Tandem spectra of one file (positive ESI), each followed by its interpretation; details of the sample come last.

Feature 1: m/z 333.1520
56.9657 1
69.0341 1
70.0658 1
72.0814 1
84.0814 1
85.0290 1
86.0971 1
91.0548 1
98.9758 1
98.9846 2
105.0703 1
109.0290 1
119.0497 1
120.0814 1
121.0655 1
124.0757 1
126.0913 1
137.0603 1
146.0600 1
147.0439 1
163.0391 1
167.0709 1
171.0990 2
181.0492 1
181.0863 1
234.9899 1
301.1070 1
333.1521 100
Mass differences fit C6H10O5 to 171.0990. Low-mass fragments fit 167.0709 C9H11O3+, 146.0600 C9H8NO+, 137.0603 C8H9O2+, 126.0913 C7H12NO+, 124.0757 C7H10NO+, 120.0814 C8H10N+, 109.0290 C6H5O2+, 105.0703 C8H9+, 91.0548 C7H7+, 86.0971 C5H12N+, 85.0290 C4H5O2+, 84.0814 C5H10N+. No formula scored well. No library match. Energy setting: 27.5.

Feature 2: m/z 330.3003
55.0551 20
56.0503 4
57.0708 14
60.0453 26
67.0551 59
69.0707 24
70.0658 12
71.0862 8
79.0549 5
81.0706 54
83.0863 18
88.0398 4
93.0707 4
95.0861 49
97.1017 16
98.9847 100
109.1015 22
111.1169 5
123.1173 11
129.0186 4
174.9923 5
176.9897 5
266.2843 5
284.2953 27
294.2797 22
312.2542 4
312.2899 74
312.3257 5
C19H40NO3+; most likely C19H39NO3 as [M+H]+. No structure assigned. (p = 0.90). Energy setting: 27.5.
Annotated peaks: m/z 55.0551 C4H7+ | m/z 57.0708 C4H9+ | m/z 60.0453 C2H6NO+ | m/z 67.0551 C5H7+ | m/z 69.0707 C5H9+ | m/z 70.0658 C4H8N+ | m/z 71.0862 C5H11+ | m/z 79.0549 C6H7+ | m/z 81.0706 C6H9+ | m/z 83.0863 C6H11+ | m/z 95.0861 C7H11+ | m/z 97.1017 C7H13+ | m/z 109.1015 C8H13+ | m/z 111.1169 C8H15+ | m/z 123.1173 C9H15+ | m/z 266.2843 C18H36N+ (loss of CH2O2 + H2O) | m/z 284.2953 C18H38NO+ (loss of CH2O2) | m/z 294.2797 C19H36NO+ (loss of 2 H2O) | m/z 312.2899 C19H38NO2+ (loss of H2O)

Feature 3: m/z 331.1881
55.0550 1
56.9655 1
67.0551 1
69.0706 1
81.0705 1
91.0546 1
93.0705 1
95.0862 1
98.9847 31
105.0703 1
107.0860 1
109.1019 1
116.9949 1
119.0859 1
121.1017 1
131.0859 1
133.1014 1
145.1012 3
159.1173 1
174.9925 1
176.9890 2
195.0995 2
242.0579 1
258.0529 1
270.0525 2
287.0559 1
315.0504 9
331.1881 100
Low-mass fragments fit 145.1012 C11H13+. Formula candidates: C18H28NaO4+ (score 0.14, explains 59%). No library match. Energy setting: 27.5.

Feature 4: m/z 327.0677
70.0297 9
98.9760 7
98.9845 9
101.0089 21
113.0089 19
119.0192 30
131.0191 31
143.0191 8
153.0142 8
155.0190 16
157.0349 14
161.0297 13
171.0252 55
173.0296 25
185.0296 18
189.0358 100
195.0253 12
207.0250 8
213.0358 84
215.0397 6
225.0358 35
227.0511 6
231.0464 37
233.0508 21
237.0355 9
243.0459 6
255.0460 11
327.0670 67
Mass differences fit C5H8O4 to 195.0253. Formula candidates: C9H15N2O11+ (score 0.14, explains 70%). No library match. Energy setting: 27.5.

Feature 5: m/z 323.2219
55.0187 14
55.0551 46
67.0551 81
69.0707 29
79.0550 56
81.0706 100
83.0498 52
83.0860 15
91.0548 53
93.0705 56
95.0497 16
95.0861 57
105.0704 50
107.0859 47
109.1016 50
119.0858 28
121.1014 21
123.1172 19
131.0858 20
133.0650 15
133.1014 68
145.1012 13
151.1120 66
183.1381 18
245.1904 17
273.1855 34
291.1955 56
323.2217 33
Tentatively the lipid FA 18:4;O2 methyl ester (C19H30O4, [M+H]+). (p = 0.52). Energy setting: 27.5.
Annotated peaks: m/z 55.0187 C3H3O+ | m/z 55.0551 C4H7+ | m/z 67.0551 C5H7+ | m/z 69.0707 C5H9+ | m/z 79.0550 C6H7+ | m/z 81.0706 C6H9+ | m/z 83.0498 C5H7O+ | m/z 83.0860 C6H11+ | m/z 91.0548 C7H7+ | m/z 93.0705 C7H9+ | m/z 95.0497 C6H7O+ | m/z 95.0861 C7H11+ | m/z 105.0704 C8H9+ | m/z 107.0859 C8H11+ | m/z 109.1016 C8H13+ | m/z 119.0858 C9H11+ | m/z 121.1014 C9H13+ | m/z 123.1172 C9H15+ | m/z 131.0858 C10H11+ (loss of C9H20O4) | m/z 133.0650 C9H9O+ (loss of C10H22O3) | m/z 133.1014 C10H13+ (loss of C9H18O4) | m/z 145.1012 C11H13+ (loss of C8H18O4) | m/z 151.1120 C10H15O+ (loss of C9H16O3) | m/z 183.1381 C11H19O2+ (loss of C8H12O2) | m/z 245.1904 C17H25O+ (loss of C2H6O3) | m/z 273.1855 C18H25O2+ (loss of CH6O2) | m/z 291.1955 C18H27O3+ (loss of CH4O) | m/z 323.2217 precursor

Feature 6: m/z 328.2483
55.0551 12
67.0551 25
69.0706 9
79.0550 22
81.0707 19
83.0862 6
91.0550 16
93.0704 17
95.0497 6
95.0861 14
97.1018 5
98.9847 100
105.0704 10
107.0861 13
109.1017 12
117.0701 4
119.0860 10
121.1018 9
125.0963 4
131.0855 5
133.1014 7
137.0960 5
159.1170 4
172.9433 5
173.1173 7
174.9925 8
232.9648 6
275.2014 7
C18H34NO4+; most likely C18H30O4 as [M+NH4]+. No structure assigned. (p = 0.87). Energy setting: 27.5.
Annotated peaks: m/z 55.0551 C4H7+ | m/z 67.0551 C5H7+ | m/z 69.0706 C5H9+ | m/z 79.0550 C6H7+ | m/z 81.0707 C6H9+ | m/z 83.0862 C6H11+ | m/z 91.0550 C7H7+ | m/z 93.0704 C7H9+ | m/z 95.0497 C6H7O+ | m/z 95.0861 C7H11+ | m/z 97.1018 C7H13+ | m/z 105.0704 C8H9+ | m/z 107.0861 C8H11+ | m/z 109.1017 C8H13+ | m/z 117.0701 C9H9+ | m/z 119.0860 C9H11+ | m/z 121.1018 C9H13+ | m/z 125.0963 C8H13O+ | m/z 131.0855 C10H11+ (loss of C8H23NO4) | m/z 133.1014 C10H13+ (loss of C8H21NO4) | m/z 137.0960 C9H13O+ (loss of C9H21NO3) | m/z 173.1173 C9H17O3+ (loss of C9H17NO) | m/z 275.2014 C18H27O2+ (loss of 2 H2O + NH3)

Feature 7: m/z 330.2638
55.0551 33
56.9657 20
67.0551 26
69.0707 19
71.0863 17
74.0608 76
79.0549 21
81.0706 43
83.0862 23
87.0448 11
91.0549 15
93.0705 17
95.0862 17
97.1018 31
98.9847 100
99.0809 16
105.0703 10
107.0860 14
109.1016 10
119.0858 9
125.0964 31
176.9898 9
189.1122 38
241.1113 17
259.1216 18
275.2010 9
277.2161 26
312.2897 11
Composition C18H36NO4+; not identified further. (p = 1.00). Energy setting: 27.5.
Annotated peaks: m/z 55.0551 C4H7+ | m/z 67.0551 C5H7+ | m/z 69.0707 C5H9+ | m/z 71.0863 C5H11+ | m/z 79.0549 C6H7+ | m/z 81.0706 C6H9+ | m/z 83.0862 C6H11+ | m/z 87.0448 C4H7O2+ | m/z 91.0549 C7H7+ | m/z 93.0705 C7H9+ | m/z 95.0862 C7H11+ | m/z 97.1018 C7H13+ | m/z 99.0809 C6H11O+ | m/z 105.0703 C8H9+ | m/z 107.0860 C8H11+ | m/z 109.1016 C8H13+ | m/z 119.0858 C9H11+ | m/z 125.0964 C8H13O+ | m/z 189.1122 C9H17O4+ (loss of C9H19N) | m/z 277.2161 C18H29O2+ (loss of 2 H2O + NH3)

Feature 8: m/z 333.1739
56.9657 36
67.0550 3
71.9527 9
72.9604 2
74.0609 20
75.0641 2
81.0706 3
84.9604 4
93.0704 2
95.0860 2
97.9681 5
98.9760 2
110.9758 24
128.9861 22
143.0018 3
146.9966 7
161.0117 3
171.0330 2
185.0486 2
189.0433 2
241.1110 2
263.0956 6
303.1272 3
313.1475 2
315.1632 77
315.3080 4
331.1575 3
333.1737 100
Reads as calcium adduct ion (CaC18H29O3+). (p = 0.52). Energy setting: 27.5.

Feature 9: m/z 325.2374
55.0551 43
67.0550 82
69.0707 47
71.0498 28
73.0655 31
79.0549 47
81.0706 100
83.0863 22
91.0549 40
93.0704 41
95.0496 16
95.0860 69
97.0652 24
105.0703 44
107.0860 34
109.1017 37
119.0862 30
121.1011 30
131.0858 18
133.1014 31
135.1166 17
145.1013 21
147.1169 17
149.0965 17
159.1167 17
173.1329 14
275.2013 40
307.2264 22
C19H33O4+; most likely C19H32O4 as [M+H]+. No structure assigned. (p = 0.84). Energy setting: 27.5.
Annotated peaks: m/z 55.0551 C4H7+ | m/z 67.0550 C5H7+ | m/z 69.0707 C5H9+ | m/z 71.0498 C4H7O+ | m/z 73.0655 C4H9O+ | m/z 79.0549 C6H7+ | m/z 81.0706 C6H9+ | m/z 83.0863 C6H11+ | m/z 91.0549 C7H7+ | m/z 93.0704 C7H9+ | m/z 95.0496 C6H7O+ | m/z 95.0860 C7H11+ | m/z 97.0652 C6H9O+ | m/z 105.0703 C8H9+ | m/z 107.0860 C8H11+ | m/z 109.1017 C8H13+ | m/z 119.0862 C9H11+ | m/z 121.1011 C9H13+ | m/z 131.0858 C10H11+ (loss of C9H22O4) | m/z 133.1014 C10H13+ (loss of C9H20O4) | m/z 135.1166 C10H15+ (loss of C9H18O4) | m/z 145.1013 C11H13+ (loss of C8H20O4) | m/z 147.1169 C11H15+ (loss of C8H18O4) | m/z 149.0965 C10H13O+ (loss of C9H20O3) | m/z 159.1167 C12H15+ (loss of C7H18O4) | m/z 173.1329 C13H17+ (loss of C6H16O4) | m/z 275.2013 C18H27O2+ (loss of CH6O2) | m/z 307.2264 C19H31O3+ (loss of H2O)

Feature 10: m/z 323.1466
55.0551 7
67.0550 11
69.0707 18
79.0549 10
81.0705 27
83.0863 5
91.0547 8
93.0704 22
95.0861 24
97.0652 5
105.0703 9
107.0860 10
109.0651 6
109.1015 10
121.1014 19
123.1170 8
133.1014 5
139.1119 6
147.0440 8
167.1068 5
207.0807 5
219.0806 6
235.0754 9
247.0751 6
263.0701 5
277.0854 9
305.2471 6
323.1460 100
Tentative composition C15H24NaO6+. This spectrum alone may not be enough to confirm it. (p = 0.67). Energy setting: 27.5.
Annotated peaks: m/z 55.0551 C4H7+ | m/z 67.0550 C5H7+ | m/z 69.0707 C5H9+ | m/z 79.0549 C6H7+ | m/z 81.0705 C6H9+ | m/z 83.0863 C6H11+ | m/z 91.0547 C7H7+ | m/z 93.0704 C7H9+ | m/z 95.0861 C7H11+ | m/z 97.0652 C6H9O+ | m/z 105.0703 C8H9+ | m/z 107.0860 C8H11+ | m/z 109.0651 C7H9O+ | m/z 109.1015 C8H13+ | m/z 121.1014 C9H13+ | m/z 123.1170 C9H15+ | m/z 133.1014 C10H13+ (loss of C5H11NaO6) | m/z 139.1119 C9H15O+ (loss of C6H9NaO5) | m/z 147.0440 C9H7O2+ (loss of C6H17NaO4) | m/z 167.1068 C10H15O2+ (loss of C5H9NaO4) | m/z 323.1460 precursor

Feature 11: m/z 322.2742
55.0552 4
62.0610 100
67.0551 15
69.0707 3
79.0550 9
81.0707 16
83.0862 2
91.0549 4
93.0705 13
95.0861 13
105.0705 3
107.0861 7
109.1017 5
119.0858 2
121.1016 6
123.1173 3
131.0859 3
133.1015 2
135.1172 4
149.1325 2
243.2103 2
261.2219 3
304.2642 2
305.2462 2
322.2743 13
Tentatively the lipid NAE 18:3 (C20H35NO2, [M+H]+). (p = 0.98). Energy setting: 27.5.
Annotated peaks: m/z 55.0552 C4H7+ | m/z 62.0610 C2H8NO+ | m/z 67.0551 C5H7+ | m/z 79.0550 C6H7+ | m/z 81.0707 C6H9+ | m/z 91.0549 C7H7+ | m/z 93.0705 C7H9+ | m/z 95.0861 C7H11+ | m/z 107.0861 C8H11+ | m/z 109.1017 C8H13+ | m/z 121.1016 C9H13+ | m/z 322.2743 precursor

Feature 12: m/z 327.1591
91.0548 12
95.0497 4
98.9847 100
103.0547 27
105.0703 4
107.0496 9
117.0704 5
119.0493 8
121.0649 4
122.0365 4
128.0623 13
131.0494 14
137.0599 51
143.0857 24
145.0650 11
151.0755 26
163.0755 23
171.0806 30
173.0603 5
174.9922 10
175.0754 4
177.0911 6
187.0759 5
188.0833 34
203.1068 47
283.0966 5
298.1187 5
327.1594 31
Composition C20H23O4+; not identified further. (p = 1.00). Energy setting: 27.5.
Annotated peaks: m/z 91.0548 C7H7+ | m/z 103.0547 C8H7+ | m/z 105.0703 C8H9+ | m/z 107.0496 C7H7O+ | m/z 117.0704 C9H9+ | m/z 119.0493 C8H7O+ | m/z 128.0623 C10H8+• | m/z 131.0494 C9H7O+ (loss of C11H16O3) | m/z 137.0599 C8H9O2+ (loss of C12H14O2) | m/z 143.0857 C11H11+ (loss of C9H12O4) | m/z 145.0650 C10H9O+ (loss of C10H14O3) | m/z 151.0755 C9H11O2+ (loss of C11H12O2) | m/z 163.0755 C10H11O2+ (loss of C10H12O2) | m/z 171.0806 C12H11O+ (loss of C8H12O3) | m/z 173.0603 C11H9O2+ (loss of C9H14O2) | m/z 177.0911 C11H13O2+ (loss of C9H10O2) | m/z 187.0759 C12H11O2+ (loss of C8H12O2) | m/z 188.0833 C12H12O2+• | m/z 203.1068 C13H15O2+ (loss of C7H8O2) | m/z 283.0966 C17H15O4+ (loss of C3H8) | m/z 327.1594 precursor

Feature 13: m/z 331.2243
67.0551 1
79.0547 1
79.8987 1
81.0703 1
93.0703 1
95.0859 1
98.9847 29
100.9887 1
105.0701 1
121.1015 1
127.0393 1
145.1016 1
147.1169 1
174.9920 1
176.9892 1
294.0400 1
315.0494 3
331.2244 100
Formula candidates: C19H32NaO3+ (score 0.35, explains 66%). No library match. Energy setting: 27.5.

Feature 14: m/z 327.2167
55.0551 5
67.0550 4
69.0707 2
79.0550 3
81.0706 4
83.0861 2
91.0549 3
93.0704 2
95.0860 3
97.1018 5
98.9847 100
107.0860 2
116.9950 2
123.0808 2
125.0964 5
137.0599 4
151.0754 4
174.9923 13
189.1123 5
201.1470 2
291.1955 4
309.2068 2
C18H31O5+; most likely C18H30O5 as [M+H]+. No structure assigned. Some main peaks are unassigned, so the spectrum may be mixed. Energy setting: 27.5.

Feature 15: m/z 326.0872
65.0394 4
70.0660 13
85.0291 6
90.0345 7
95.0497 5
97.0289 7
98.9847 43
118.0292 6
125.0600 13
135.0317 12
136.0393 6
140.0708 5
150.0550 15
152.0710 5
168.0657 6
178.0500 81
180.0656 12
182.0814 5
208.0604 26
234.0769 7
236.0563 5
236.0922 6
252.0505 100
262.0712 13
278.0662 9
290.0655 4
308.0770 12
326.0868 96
C14H16NO8+; most likely C14H15NO8 as [M+H]+. No structure assigned. (p = 0.80). Energy setting: 27.5.
Annotated peaks: m/z 65.0394 C5H5+ | m/z 70.0660 C4H8N+ | m/z 85.0291 C4H5O2+ | m/z 90.0345 C6H4N+ | m/z 95.0497 C6H7O+ | m/z 97.0289 C5H5O2+ | m/z 118.0292 C7H4NO+ | m/z 125.0600 C7H9O2+ | m/z 135.0317 C7H5NO2+• | m/z 136.0393 C7H6NO2+ (loss of C7H10O6) | m/z 140.0708 C7H10NO2+ (loss of C7H6O6) | m/z 150.0550 C8H8NO2+ (loss of C6H8O6) | m/z 152.0710 C8H10NO2+ (loss of C6H6O6) | m/z 168.0657 C8H10NO3+ (loss of C6H6O5) | m/z 178.0500 C9H8NO3+ (loss of C5H8O5) | m/z 180.0656 C9H10NO3+ (loss of C5H6O5) | m/z 182.0814 C9H12NO3+ (loss of C5H4O5) | m/z 208.0604 C10H10NO4+ (loss of C4H6O4) | m/z 234.0769 C12H12NO4+ (loss of C2H4O4) | m/z 236.0563 C11H10NO5+ (loss of C3H6O3) | m/z 236.0922 C12H14NO4+ (loss of C2H2O4) | m/z 252.0505 C11H10NO6+ (loss of C3H6O2) | m/z 262.0712 C13H12NO5+ (loss of CH2O2 + H2O) | m/z 278.0662 C13H12NO6+ (loss of CH4O2) | m/z 308.0770 C14H14NO7+ (loss of H2O) | m/z 326.0868 precursor

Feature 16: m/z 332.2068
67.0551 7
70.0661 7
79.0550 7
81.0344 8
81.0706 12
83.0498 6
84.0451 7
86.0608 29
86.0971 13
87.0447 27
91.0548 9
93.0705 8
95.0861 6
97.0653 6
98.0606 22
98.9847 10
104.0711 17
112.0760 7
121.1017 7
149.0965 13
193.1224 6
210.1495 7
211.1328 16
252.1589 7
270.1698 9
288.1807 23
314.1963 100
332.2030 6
C16H30NO6+; most likely C16H29NO6 as [M+H]+. No structure assigned. (p = 0.78). Energy setting: 27.5.
Annotated peaks: m/z 67.0551 C5H7+ | m/z 70.0661 C4H8N+ | m/z 79.0550 C6H7+ | m/z 81.0344 C5H5O+ | m/z 81.0706 C6H9+ | m/z 83.0498 C5H7O+ | m/z 84.0451 C4H6NO+ | m/z 86.0608 C4H8NO+ | m/z 86.0971 C5H12N+ | m/z 87.0447 C4H7O2+ | m/z 91.0548 C7H7+ | m/z 93.0705 C7H9+ | m/z 95.0861 C7H11+ | m/z 97.0653 C6H9O+ | m/z 98.0606 C5H8NO+ | m/z 104.0711 C4H10NO2+ | m/z 112.0760 C6H10NO+ | m/z 121.1017 C9H13+ | m/z 149.0965 C10H13O+ (loss of C6H17NO5) | m/z 210.1495 C12H20NO2+ (loss of C4H10O4) | m/z 211.1328 C12H19O3+ (loss of C4H11NO3) | m/z 270.1698 C14H24NO4+ (loss of C2H6O2) | m/z 288.1807 C14H26NO5+ (loss of C2H4O) | m/z 314.1963 C16H28NO5+ (loss of H2O)

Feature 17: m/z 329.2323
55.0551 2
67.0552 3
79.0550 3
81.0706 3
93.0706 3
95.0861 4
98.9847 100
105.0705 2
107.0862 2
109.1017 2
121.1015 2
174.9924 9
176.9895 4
Tentative composition C18H33O5+. Some main peaks are unassigned, so the spectrum may be mixed. Energy setting: 27.5.

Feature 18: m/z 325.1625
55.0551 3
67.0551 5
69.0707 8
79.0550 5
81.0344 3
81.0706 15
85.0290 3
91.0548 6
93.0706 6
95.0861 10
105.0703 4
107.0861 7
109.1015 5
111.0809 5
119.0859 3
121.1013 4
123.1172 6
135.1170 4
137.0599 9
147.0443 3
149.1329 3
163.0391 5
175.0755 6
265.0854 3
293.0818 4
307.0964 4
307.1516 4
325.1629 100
C15H26NaO6+; most likely C15H26O6 as [M+Na]+. No structure assigned. (p = 0.76). Energy setting: 27.5.
Annotated peaks: m/z 55.0551 C4H7+ | m/z 67.0551 C5H7+ | m/z 69.0707 C5H9+ | m/z 79.0550 C6H7+ | m/z 81.0344 C5H5O+ | m/z 81.0706 C6H9+ | m/z 85.0290 C4H5O2+ | m/z 91.0548 C7H7+ | m/z 93.0706 C7H9+ | m/z 95.0861 C7H11+ | m/z 105.0703 C8H9+ | m/z 107.0861 C8H11+ | m/z 109.1015 C8H13+ | m/z 111.0809 C7H11O+ | m/z 119.0859 C9H11+ | m/z 121.1013 C9H13+ | m/z 123.1172 C9H15+ | m/z 135.1170 C10H15+ (loss of C5H11NaO6) | m/z 137.0599 C8H9O2+ (loss of C7H17NaO4) | m/z 147.0443 C9H7O2+ (loss of C6H19NaO4) | m/z 149.1329 C11H17+ (loss of C4H9NaO6) | m/z 163.0391 C9H7O3+ (loss of C6H19NaO3) | m/z 175.0755 C11H11O2+ (loss of C4H15NaO4) | m/z 307.1516 C15H24NaO5+ (loss of H2O) | m/z 325.1629 precursor

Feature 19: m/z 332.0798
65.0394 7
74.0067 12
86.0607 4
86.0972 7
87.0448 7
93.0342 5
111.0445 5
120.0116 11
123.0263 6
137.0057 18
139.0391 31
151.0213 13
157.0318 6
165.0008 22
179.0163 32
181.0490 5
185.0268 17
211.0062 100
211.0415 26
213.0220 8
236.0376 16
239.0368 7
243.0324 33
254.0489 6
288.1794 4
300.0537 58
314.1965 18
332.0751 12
Mass differences fit CH4O to 300.0537. Low-mass fragments fit 139.0391 C7H7O3+, 111.0445 C6H7O2+, 93.0342 C6H5O+. Formula candidates: C13H18NO7S+ (score 0.31, explains 73%). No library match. Energy setting: 27.5.

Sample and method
Species named by the depositors: Phyllostachys edulis
Mass spectrometer: Q Exactive
Study: Reference metabolome of Phyllostachys edulis, several tissues, redundant spectra removed
